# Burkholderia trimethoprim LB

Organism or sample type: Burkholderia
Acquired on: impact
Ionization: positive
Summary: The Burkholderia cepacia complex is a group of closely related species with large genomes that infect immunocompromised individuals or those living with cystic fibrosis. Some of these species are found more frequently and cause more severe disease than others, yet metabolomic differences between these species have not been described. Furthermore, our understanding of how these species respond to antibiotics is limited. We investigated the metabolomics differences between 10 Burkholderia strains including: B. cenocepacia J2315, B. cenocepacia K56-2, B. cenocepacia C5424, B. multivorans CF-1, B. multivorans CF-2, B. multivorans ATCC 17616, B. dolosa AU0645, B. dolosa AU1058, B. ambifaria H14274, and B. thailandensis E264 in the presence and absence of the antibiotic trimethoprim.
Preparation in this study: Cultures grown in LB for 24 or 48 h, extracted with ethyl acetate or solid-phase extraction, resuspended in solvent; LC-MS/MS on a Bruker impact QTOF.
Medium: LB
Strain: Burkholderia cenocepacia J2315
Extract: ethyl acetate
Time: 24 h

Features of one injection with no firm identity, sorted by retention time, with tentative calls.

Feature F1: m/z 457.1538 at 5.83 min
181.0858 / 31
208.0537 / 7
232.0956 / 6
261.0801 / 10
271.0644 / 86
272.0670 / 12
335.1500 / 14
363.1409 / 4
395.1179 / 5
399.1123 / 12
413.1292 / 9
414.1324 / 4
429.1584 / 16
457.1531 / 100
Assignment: Ion C22H25N4O5S+, likely [M+H]+ of C22H24N4O5S; structure open.
Peak formulas, by exact mass: 181.0858 C10H13O3+ | 208.0537 C9H10N3OS+ | 232.0956 C13H14NO3+ | 335.1500 C19H19N4O2+ | 395.1179 C20H19N4O3S+ | 399.1123 C19H19N4O4S+ | 429.1584 C21H25N4O4S+ | 457.1531 C22H25N4O5S+ (precursor)

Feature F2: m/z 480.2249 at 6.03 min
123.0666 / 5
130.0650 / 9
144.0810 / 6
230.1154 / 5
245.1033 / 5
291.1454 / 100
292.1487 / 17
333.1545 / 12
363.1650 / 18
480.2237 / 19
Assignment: By mass alone: 144.0810 C10H10N+, 130.0650 C9H8N+. No confident formula. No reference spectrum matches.

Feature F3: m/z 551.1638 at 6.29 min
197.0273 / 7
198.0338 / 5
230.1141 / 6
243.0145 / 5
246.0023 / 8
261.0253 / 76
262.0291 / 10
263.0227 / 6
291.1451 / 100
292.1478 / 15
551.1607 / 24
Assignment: Candidate ion formulas, none certain: C19H35O16S+ (100% of fragment height). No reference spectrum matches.

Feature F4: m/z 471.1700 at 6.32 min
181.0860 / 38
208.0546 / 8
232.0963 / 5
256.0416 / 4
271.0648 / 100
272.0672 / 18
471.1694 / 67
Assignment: Best ion formula, uncertain: C23H27N4O5S+.
Peak formulas, by exact mass: 181.0860 C10H13O3+ | 208.0546 C9H10N3OS+ | 232.0963 C13H14NO3+ | 256.0416 C14H10NO2S+ | 471.1694 C23H27N4O5S+ (precursor)

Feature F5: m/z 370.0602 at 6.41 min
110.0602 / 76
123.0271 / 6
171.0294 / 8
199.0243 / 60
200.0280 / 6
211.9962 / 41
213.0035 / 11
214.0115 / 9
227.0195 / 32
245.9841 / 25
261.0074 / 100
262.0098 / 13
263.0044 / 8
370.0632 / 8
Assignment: By mass alone: 110.0602 C6H8NO+. Candidate ion formulas, none certain: C15H16NO8S+ (92% of fragment height). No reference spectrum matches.

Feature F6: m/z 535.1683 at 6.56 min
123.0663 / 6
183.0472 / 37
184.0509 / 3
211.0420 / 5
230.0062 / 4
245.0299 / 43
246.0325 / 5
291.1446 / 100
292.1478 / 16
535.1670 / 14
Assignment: Best ion formula, uncertain: C24H31N4O6S2+. This ion alone may not settle the call.
Peak formulas, by exact mass: 123.0663 C5H7N4+ | 183.0472 C9H11O2S+ | 211.0420 C10H11O3S+ | 535.1670 C24H31N4O6S2+ (precursor)

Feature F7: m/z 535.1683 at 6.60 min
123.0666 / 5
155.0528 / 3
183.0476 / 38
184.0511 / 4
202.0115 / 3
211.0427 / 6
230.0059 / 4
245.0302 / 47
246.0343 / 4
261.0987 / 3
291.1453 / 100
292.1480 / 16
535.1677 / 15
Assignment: Best ion formula, uncertain: C24H31N4O6S2+. This ion alone may not settle the call.
Peak formulas, by exact mass: 123.0666 C5H7N4+ | 183.0476 C9H11O2S+ | 211.0427 C10H11O3S+ | 535.1677 C24H31N4O6S2+ (precursor)

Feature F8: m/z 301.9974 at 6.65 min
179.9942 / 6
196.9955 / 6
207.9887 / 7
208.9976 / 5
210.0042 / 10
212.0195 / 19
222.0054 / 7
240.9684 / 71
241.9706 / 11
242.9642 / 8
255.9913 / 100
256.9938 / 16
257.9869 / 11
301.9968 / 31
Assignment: Reads as metal adduct ion.

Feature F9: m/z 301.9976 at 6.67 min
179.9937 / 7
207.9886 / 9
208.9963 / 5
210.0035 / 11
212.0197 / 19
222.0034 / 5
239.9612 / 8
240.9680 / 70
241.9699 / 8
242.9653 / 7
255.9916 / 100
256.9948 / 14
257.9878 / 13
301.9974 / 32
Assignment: Reads as metal adduct ion.

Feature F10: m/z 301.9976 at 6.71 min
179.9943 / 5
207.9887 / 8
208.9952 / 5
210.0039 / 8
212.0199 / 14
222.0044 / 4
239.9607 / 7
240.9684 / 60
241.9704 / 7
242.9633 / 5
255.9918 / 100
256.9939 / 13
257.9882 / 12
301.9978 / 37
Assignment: Reads as metal adduct ion.

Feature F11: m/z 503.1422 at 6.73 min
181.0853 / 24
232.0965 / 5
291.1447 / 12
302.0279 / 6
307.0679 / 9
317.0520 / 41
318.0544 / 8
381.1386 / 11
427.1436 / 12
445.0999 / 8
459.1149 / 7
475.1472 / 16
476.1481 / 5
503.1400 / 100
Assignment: Ion C23H27N4O5S2+, likely [M+H]+ of C23H26N4O5S2; structure open.
Peak formulas, by exact mass: 181.0853 C10H13O3+ | 232.0965 C13H14NO3+ | 291.1447 C14H19N4O3+ | 445.0999 C20H21N4O4S2+ | 459.1149 C21H23N4O4S2+ | 475.1472 C22H27N4O4S2+ | 503.1400 C23H27N4O5S2+ (precursor)

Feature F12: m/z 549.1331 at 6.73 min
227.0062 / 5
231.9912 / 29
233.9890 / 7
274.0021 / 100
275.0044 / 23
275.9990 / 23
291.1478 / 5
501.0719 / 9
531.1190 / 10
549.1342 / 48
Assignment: Candidate ion formulas, none certain: C28H25N2O8S+ (100% of fragment height). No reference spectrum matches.

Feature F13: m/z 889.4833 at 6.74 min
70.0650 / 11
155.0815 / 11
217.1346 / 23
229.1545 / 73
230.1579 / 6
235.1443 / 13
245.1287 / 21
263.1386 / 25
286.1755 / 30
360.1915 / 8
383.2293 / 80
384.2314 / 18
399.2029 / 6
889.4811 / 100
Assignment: [M+H]+ of C46H64N8O10; a weak lead is CCC(C)C(NC(=O)C1CCCN1C(=O)CNC(=O)C1CCCN1C(=O)C(Cc1ccccc1)NC(=O)C1CCCN1C(=O)C(Cc1ccc(O)cc1)NC(=O)C(N)C(C)C)C(=O)O or something close to it. Class: Carboxylic acids and derivatives.
Possible structures for C46H64N8O10 [M+H]+ (probability): CCC(C)C(NC(=O)C1CCCN1C(=O)CNC(=O)C1CCCN1C(=O)C(Cc1ccccc1)NC(=O)C1CCCN1C(=O)C(Cc1ccc(O)cc1)NC(=O)C(N)C(C)C)C(=O)O (0.38) | something else (0.62)
Peak formulas, by exact mass: 70.0650 C4H8N+ | 155.0815 C7H11N2O2+ | 217.1346 C13H17N2O+ | 229.1545 C11H21N2O3+ | 235.1443 C13H19N2O2+ | 245.1287 C14H17N2O2+ | 263.1386 C14H19N2O3+ | 889.4811 C46H65N8O10+ (precursor)

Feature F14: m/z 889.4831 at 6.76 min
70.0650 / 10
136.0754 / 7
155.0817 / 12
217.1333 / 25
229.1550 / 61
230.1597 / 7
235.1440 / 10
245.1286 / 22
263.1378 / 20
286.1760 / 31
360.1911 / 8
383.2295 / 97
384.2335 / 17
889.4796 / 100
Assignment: [M+H]+ of C46H64N8O10; a weak lead is CCC(C)C(NC(=O)C1CCCN1C(=O)CNC(=O)C1CCCN1C(=O)C(Cc1ccccc1)NC(=O)C1CCCN1C(=O)C(Cc1ccc(O)cc1)NC(=O)C(N)C(C)C)C(=O)O or something close to it. Class: Carboxylic acids and derivatives.
Possible structures for C46H64N8O10 [M+H]+ (probability): CCC(C)C(NC(=O)C1CCCN1C(=O)CNC(=O)C1CCCN1C(=O)C(Cc1ccccc1)NC(=O)C1CCCN1C(=O)C(Cc1ccc(O)cc1)NC(=O)C(N)C(C)C)C(=O)O (0.38) | something else (0.62)
Peak formulas, by exact mass: 70.0650 C4H8N+ | 136.0754 C8H10NO+ | 155.0817 C7H11N2O2+ | 217.1333 C13H17N2O+ | 229.1550 C11H21N2O3+ | 235.1440 C13H19N2O2+ | 245.1286 C14H17N2O2+ | 263.1378 C14H19N2O3+ | 889.4796 C46H65N8O10+ (precursor)

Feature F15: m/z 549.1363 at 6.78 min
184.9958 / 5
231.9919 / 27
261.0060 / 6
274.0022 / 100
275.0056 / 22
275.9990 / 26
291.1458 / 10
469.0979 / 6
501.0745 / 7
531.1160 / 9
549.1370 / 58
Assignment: Candidate ion formulas, none certain: C16H31N4O13P2+ (93% of fragment height). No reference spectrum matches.

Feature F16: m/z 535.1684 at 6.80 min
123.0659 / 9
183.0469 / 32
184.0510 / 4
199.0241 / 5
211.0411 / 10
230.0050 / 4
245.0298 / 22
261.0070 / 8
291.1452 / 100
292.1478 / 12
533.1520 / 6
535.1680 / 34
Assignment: Best ion formula, uncertain: C24H31N4O6S2+. This ion alone may not settle the call.
Peak formulas, by exact mass: 183.0469 C9H11O2S+ | 535.1680 C24H31N4O6S2+ (precursor)

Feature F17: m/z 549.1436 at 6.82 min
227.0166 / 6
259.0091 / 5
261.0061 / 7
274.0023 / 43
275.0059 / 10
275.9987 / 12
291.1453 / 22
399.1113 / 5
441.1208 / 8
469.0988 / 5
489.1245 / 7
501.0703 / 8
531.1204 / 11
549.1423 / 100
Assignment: Precursor loses C2H4O2 to 489.1245. Candidate ion formulas, none certain: C27H25N4O7S+ (85% of fragment height). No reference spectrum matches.

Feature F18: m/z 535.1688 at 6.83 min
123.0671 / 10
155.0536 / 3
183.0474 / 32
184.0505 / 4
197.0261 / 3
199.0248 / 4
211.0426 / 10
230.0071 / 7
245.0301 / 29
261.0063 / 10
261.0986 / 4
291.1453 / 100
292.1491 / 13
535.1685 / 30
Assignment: Best ion formula, uncertain: C24H31N4O6S2+. This ion alone may not settle the call.
Peak formulas, by exact mass: 123.0671 C5H7N4+ | 183.0474 C9H11O2S+ | 211.0426 C10H11O3S+ | 535.1685 C24H31N4O6S2+ (precursor)

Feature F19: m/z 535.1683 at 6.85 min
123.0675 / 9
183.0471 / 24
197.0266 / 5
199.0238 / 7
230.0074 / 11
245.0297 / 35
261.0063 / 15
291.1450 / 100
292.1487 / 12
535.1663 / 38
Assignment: Best ion formula, uncertain: C24H31N4O6S2+. This ion alone may not settle the call.
Peak formulas, by exact mass: 183.0471 C9H11O2S+ | 197.0266 C9H9O3S+ | 535.1663 C24H31N4O6S2+ (precursor)

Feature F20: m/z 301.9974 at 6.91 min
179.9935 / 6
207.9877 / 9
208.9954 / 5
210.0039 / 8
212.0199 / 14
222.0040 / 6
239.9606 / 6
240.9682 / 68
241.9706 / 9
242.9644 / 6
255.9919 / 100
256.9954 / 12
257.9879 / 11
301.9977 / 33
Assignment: Reads as metal adduct ion.

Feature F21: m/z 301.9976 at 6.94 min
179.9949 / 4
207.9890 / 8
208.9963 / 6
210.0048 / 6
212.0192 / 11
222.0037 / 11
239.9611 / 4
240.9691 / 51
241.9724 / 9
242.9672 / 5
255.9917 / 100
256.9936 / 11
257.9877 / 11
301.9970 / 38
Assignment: Reads as metal adduct ion.

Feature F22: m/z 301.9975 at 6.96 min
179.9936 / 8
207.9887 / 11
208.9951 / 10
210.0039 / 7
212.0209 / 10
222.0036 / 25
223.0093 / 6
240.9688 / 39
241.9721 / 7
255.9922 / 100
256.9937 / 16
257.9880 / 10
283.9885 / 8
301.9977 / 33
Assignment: Reads as metal adduct ion.

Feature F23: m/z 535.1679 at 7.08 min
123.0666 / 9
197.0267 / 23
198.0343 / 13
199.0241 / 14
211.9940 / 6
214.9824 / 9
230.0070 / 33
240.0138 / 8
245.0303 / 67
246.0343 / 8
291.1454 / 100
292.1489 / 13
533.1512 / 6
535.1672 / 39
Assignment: Best ion formula, uncertain: C24H31N4O6S2+. This ion alone may not settle the call.
Peak formulas, by exact mass: 123.0666 C5H7N4+ | 197.0267 C9H9O3S+ | 214.9824 C8H7O3S2+ | 240.0138 C10H10NO2S2+ | 535.1672 C24H31N4O6S2+ (precursor)

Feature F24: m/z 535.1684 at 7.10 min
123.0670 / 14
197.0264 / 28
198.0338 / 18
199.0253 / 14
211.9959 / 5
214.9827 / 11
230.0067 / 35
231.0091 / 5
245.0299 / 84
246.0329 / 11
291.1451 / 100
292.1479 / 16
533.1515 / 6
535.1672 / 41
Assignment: Best ion formula, uncertain: C24H31N4O6S2+. This ion alone may not settle the call.
Peak formulas, by exact mass: 123.0670 C5H7N4+ | 197.0264 C9H9O3S+ | 214.9827 C8H7O3S2+ | 535.1672 C24H31N4O6S2+ (precursor)

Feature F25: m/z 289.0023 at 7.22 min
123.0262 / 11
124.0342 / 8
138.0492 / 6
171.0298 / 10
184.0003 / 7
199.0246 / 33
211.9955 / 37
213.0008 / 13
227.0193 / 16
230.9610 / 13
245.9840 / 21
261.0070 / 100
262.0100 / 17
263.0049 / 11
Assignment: Ion C11H13O3S3+, likely [M+H]+ of C11H12O3S3; structure open.
Possible structures for C11H14O4S3 [M+H-H2O]+ (probability): CSc1c(O)c(SC)c(SC)c(O)c1CC(=O)O (0.11) | something else (0.89)
Peak formulas, by exact mass: 123.0262 C7H7S+ | 171.0298 C8H11S2+ | 199.0246 C9H11OS2+ | 211.9955 C9H8O2S2+• | 227.0193 C10H11O2S2+ | 230.9610 C8H7O2S3+ | 245.9840 C9H10O2S3+• | 261.0070 C10H13O2S3+

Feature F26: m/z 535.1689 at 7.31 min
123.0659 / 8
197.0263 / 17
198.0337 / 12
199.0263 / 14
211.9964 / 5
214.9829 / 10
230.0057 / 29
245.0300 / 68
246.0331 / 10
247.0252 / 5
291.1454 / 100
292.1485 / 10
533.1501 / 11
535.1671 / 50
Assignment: Best ion formula, uncertain: C24H31N4O6S2+. This ion alone may not settle the call.
Peak formulas, by exact mass: 197.0263 C9H9O3S+ | 199.0263 C5H11O6S+ | 214.9829 C8H7O3S2+ | 535.1671 C24H31N4O6S2+ (precursor)

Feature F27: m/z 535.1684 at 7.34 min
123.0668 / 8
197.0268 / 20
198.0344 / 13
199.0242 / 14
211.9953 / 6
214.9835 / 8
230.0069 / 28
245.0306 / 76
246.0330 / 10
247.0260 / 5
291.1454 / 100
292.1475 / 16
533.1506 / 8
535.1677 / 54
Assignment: Best ion formula, uncertain: C24H31N4O6S2+. This ion alone may not settle the call.
Peak formulas, by exact mass: 123.0668 C5H7N4+ | 197.0268 C9H9O3S+ | 211.9953 C7H6N3OS2+ | 214.9835 C8H7O3S2+ | 535.1677 C24H31N4O6S2+ (precursor)

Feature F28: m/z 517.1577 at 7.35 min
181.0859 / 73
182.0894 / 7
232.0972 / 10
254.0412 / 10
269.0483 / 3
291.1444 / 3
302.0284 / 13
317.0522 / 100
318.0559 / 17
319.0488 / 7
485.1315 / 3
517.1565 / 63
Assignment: Ion C24H29N4O5S2+, likely [M+H]+ of C24H28N4O5S2; structure open.
Peak formulas, by exact mass: 181.0859 C10H13O3+ | 232.0972 C13H14NO3+ | 254.0412 C10H12N3OS2+ | 319.0488 C13H11N4O4S+ | 517.1565 C24H29N4O5S2+ (precursor)

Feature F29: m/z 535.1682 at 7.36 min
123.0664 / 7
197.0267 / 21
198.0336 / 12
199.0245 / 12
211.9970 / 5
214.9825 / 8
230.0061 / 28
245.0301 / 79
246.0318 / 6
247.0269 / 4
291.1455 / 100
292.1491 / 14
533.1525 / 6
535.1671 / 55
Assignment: Best ion formula, uncertain: C24H31N4O6S2+. This ion alone may not settle the call.
Peak formulas, by exact mass: 123.0664 C5H7N4+ | 197.0267 C9H9O3S+ | 214.9825 C8H7O3S2+ | 535.1671 C24H31N4O6S2+ (precursor)
